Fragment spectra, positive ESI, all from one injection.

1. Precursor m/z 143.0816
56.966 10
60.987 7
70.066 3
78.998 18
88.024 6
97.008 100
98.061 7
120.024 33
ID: Ion formula probably C6H11N2O2+. Much of the strong signal is not assigned to this ion. tR 9.3 min.

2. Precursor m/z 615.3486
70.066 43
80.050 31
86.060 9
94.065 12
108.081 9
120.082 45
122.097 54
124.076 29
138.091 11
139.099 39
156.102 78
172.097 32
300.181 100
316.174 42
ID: Fragments with one fitting formula: 172.097 C8H14NO3+, 156.102 C8H14NO2+, 124.076 C7H10NO+, 122.097 C8H12N+, 108.081 C7H10N+, 94.065 C6H8N+, 86.060 C4H8NO+, 80.050 C5H6N+. tR 9.3 min.

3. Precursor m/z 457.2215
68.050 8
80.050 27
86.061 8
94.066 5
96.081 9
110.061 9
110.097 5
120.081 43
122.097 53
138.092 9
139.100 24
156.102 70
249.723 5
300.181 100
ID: Fragments with one fitting formula: 156.102 C8H14NO2+, 138.092 C8H12NO+, 122.097 C8H12N+, 120.081 C8H10N+, 110.097 C7H12N+, 110.061 C6H8NO+, 96.081 C6H10N+, 94.066 C6H8N+, 86.061 C4H8NO+, 80.050 C5H6N+, 68.050 C4H6N+. Possible markers: 120.081 (phenylalanine immonium). Candidate ion formulas, none certain: C18H37N2O9S+ (91% of fragment height). tR 9.3 min.

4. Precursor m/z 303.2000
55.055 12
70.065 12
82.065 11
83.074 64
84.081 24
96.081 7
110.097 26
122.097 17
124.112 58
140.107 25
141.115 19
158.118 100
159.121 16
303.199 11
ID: Fragments with one fitting formula: 96.081 C6H10N+, 84.081 C5H10N+, 82.065 C5H8N+, 70.065 C4H8N+, 55.055 C4H7+. Possible markers: 84.081 (lysine or pipecolate immonium). tR 9.4 min.

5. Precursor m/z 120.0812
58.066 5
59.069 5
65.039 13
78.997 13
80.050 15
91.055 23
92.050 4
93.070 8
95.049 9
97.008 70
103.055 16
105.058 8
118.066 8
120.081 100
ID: Ion formula probably C8H10N+. Possibly formed in the source. tR 9.4 min.

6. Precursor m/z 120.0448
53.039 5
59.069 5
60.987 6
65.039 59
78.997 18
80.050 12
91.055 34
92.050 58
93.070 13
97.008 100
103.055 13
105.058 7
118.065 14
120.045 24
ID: Composition C7H6NO+; not identified further. tR 9.6 min.

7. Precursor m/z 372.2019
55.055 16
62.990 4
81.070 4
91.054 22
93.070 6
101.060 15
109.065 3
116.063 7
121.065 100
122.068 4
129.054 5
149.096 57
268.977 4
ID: Candidate ion formulas, none certain: C18H30NO7+ (80% of fragment height). Assuming C18H30NO7+: assigned ions: 149.096 C10H13O+, 129.054 C6H9O3+, 121.065 C8H9O+, 101.060 C5H9O2+, 93.070 C7H9+, 91.054 C7H7+, 55.055 C4H7+. tR 9.7 min.

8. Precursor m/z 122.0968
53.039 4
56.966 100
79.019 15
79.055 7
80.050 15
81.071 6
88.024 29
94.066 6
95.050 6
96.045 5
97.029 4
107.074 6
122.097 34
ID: Composition C8H12N+; not identified further. Possibly formed in the source. Much of the strong signal is not assigned to this ion. tR 10.0 min.

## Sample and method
Mass spectrometer: Thermo-Fisher Q-Orbitrap MS/MS
Preparation in this study: UHPLC-Q-Exactive Orbitrap MS/MS of Chinese medicine extracts.
Data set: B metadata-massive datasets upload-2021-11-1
